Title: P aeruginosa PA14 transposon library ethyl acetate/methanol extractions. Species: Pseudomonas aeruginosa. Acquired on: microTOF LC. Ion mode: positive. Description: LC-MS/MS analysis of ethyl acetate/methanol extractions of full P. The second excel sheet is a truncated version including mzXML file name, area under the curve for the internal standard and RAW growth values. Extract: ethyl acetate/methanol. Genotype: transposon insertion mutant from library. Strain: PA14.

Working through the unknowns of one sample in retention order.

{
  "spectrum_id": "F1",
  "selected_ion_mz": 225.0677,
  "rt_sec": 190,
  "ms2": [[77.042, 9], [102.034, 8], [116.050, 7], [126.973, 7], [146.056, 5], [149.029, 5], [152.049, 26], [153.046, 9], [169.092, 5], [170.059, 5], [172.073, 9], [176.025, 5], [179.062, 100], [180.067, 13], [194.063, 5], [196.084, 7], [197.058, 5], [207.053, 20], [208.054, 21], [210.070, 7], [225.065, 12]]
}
Likely calcium adduct ion: CaC9H15NO3+. Confidence 0.79.

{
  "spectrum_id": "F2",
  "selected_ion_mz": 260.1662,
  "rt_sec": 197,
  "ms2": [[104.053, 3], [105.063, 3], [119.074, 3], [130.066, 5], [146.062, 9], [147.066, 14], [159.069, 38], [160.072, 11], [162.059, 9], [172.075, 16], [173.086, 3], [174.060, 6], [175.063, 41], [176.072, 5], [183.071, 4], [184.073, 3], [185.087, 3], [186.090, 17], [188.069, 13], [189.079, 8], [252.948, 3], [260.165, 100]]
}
Likely calcium adduct ion: CaC15H26N+. Confidence 0.70.

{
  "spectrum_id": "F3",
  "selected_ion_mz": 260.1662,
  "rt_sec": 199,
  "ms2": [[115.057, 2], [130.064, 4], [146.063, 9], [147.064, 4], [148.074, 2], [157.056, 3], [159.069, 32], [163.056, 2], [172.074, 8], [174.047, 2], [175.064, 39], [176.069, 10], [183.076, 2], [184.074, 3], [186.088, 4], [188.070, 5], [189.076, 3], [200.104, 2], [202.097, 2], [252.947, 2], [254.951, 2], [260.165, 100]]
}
Likely calcium adduct ion: CaC15H26N+. Confidence 0.70.
